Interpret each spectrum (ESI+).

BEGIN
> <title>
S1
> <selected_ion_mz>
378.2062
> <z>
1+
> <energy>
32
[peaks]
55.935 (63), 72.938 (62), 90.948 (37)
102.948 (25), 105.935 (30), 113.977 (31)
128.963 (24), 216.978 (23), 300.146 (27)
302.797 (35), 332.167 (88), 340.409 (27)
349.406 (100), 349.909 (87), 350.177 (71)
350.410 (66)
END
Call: Reads as iron adduct ion (FeC17H38O5+). This scan alone may not settle the call. Confidence 0.70. It comes off at 16.0 min.

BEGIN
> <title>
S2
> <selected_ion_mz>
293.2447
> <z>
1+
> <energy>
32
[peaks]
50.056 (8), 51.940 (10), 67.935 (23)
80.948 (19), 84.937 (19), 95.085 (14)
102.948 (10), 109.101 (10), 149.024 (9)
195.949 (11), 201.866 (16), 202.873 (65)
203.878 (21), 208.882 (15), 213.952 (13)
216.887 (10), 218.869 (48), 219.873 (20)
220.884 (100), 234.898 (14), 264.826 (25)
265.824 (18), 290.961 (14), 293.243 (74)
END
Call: Reads as inorganic or metal-containing ion. Confidence 0.80. The spectrum may be mixed. It comes off at 15.9 min.

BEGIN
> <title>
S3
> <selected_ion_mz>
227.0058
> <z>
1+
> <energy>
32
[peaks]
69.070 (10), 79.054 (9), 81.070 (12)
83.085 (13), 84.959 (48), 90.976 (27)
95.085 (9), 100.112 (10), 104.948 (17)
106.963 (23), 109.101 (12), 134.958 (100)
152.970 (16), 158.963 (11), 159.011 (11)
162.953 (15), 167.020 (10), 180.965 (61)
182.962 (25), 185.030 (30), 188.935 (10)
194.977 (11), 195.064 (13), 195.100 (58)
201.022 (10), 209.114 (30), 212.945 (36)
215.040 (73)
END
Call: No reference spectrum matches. No confident formula. The spectrum may be mixed. It comes off at 15.9 min.

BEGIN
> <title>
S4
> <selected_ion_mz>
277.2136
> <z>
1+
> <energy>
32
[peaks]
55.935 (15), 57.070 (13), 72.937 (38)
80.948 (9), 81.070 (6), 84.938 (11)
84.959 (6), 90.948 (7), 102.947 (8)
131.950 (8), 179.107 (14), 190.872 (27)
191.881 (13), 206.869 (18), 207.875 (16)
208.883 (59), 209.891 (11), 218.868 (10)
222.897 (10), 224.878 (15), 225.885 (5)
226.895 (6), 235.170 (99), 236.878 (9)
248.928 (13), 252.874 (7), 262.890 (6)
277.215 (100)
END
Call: Tentative composition C18H29O2+. It comes off at 15.9 min.

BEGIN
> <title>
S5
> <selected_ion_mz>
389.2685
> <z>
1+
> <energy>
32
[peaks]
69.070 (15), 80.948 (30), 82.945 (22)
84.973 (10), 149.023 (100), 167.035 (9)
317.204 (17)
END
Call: Tentative composition C24H37O4+. Confidence 0.60. It comes off at 15.9 min.
Structure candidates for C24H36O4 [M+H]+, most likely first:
- 30% 2-hexadec-15-enoxycarbonylbenzoic acid, C=CCCCCCCCCCCCCCCOC(=O)c1ccccc1C(=O)O
- 5% 1-O-pentyl 2-O-[(E)-undec-2-enyl] benzene-1,2-dicarboxylate, CCCCCCCCC=CCOC(=O)c1ccccc1C(=O)OCCCCC
- 65% none of these

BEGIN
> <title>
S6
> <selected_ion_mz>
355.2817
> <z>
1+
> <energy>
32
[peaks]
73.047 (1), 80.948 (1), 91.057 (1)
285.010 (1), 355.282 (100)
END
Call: Reads as siloxane background ion. Confidence 0.95. It comes off at 16.0 min.

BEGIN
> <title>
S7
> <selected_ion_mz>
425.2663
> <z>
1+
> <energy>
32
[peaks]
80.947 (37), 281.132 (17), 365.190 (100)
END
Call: Tentative composition C25H38NaO4+. Another ion of the same compound would help confirm this. It comes off at 16.0 min.

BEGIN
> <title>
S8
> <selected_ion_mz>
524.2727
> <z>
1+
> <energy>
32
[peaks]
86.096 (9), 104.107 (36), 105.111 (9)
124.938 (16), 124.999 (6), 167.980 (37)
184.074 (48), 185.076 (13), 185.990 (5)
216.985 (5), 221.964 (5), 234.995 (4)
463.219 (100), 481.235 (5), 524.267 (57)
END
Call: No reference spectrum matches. No confident formula. By mass alone: 104.107 C5H14NO+, 86.096 C5H12N+. Often a marker: 104.107 (choline); isomers are possible. It comes off at 15.9 min.

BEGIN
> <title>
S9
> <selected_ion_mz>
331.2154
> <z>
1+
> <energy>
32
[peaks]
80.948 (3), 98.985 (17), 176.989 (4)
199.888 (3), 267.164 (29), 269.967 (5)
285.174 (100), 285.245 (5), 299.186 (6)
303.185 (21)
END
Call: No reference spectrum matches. No confident formula. Losses from the precursor: C2H4 to 303.185, C2H6O to 285.174. It comes off at 16.0 min.

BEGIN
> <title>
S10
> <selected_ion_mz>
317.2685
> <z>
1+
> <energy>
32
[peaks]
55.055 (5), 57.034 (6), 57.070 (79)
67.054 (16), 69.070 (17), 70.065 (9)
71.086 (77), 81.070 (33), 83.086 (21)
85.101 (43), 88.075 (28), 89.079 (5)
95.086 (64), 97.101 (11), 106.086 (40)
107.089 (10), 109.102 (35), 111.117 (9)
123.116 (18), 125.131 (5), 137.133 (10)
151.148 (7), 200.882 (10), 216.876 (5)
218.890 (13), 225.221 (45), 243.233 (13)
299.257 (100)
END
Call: The ion is C18H37O4+. Likely class: Glycerolipids. Confidence 1.00. It comes off at 15.9 min.

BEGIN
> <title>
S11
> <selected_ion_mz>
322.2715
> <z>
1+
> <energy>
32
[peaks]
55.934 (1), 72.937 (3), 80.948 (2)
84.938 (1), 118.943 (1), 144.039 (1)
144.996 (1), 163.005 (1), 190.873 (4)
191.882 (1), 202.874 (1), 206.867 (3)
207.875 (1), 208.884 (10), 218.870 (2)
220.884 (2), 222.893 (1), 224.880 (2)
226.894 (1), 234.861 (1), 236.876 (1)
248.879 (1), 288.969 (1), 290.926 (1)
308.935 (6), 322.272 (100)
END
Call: The ion is C18H37NNaO2+. Another ion of the same compound would help confirm this. The spectrum may be mixed. It comes off at 15.9 min.

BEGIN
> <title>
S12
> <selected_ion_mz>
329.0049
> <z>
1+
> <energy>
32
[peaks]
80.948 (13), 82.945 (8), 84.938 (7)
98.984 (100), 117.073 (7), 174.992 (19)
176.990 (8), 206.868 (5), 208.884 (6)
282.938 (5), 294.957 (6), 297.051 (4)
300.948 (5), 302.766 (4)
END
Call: Reads as inorganic or metal-containing ion. Confidence 0.80. The spectrum may be mixed. It comes off at 15.9 min.

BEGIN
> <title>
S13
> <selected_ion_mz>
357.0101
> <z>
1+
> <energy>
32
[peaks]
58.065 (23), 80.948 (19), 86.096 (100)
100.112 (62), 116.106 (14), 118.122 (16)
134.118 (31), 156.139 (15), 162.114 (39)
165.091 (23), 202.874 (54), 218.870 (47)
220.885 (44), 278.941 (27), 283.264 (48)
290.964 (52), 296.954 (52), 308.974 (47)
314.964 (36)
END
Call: Reads as inorganic or metal-containing ion. Confidence 0.80. The spectrum may be mixed. It comes off at 15.9 min.

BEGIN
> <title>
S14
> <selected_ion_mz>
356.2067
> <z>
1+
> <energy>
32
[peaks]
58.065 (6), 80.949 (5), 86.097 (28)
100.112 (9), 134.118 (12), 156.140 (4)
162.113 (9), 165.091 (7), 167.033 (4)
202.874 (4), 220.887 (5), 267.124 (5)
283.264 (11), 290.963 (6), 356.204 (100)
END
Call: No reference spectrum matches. No confident formula. By mass alone: 165.091 C10H13O2+, 162.113 C7H16NO3+, 134.118 C6H16NO2+, 100.112 C6H14N+, 86.097 C5H12N+, 58.065 C3H8N+. Often a marker: 86.097 (leucine or isoleucine immonium); isomers are possible. It comes off at 15.9 min.

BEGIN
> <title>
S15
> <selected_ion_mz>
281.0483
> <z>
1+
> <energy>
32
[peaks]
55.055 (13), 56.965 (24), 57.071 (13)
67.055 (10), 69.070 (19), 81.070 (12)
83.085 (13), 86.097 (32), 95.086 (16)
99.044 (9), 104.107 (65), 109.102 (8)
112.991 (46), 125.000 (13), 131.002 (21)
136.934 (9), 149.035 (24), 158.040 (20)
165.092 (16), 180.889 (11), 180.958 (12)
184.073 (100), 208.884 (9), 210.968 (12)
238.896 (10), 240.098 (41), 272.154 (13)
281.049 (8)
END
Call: Reads as inorganic or metal-containing ion. This scan alone may not settle the call. Confidence 0.78. The spectrum may be mixed. It comes off at 15.9 min.

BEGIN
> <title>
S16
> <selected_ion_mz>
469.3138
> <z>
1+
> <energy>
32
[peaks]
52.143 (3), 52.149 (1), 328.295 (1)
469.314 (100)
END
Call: Tentative composition C22H47NO7P+. What was isolated is the M+1 isotope of that ion. It comes off at 15.9 min.

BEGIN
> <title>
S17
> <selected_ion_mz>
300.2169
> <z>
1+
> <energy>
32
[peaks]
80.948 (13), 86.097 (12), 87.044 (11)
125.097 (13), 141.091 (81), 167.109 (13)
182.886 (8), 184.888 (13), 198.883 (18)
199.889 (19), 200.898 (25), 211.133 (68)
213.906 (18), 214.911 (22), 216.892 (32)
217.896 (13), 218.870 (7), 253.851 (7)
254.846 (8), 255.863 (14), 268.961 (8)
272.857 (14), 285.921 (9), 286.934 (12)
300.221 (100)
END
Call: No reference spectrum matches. No confident formula. By mass alone: 141.091 C8H13O2+, 87.044 C4H7O2+, 86.097 C5H12N+. Often a marker: 86.097 (leucine or isoleucine immonium); isomers are possible. It comes off at 15.8 min.

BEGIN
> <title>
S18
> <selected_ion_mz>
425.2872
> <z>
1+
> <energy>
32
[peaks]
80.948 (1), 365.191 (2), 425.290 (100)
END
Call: The ion is C22H42NaO6+. Another ion of the same compound would help confirm this. It comes off at 15.9 min.

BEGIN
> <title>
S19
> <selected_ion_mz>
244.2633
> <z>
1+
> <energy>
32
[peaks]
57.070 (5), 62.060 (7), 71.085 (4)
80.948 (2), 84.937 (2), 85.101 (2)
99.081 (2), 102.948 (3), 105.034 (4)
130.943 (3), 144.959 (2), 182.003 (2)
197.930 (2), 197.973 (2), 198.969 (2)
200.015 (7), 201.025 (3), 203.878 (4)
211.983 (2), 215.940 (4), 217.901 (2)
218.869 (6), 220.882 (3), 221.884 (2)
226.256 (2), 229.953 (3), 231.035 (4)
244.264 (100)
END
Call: C15H34NO+; most likely C15H33NO as [M+H]+. No structure assigned. It comes off at 15.9 min.

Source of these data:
Species: Homo sapiens
MS platform: Thermo Q Exactive HF-X Orbitrap
Study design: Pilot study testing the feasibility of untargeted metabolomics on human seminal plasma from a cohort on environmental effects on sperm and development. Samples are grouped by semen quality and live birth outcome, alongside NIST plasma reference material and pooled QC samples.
Sample metadata: clinical group: normal semen quality; birth outcome: Live birth; material: seminal plasma; seminal quality: NSQ
Data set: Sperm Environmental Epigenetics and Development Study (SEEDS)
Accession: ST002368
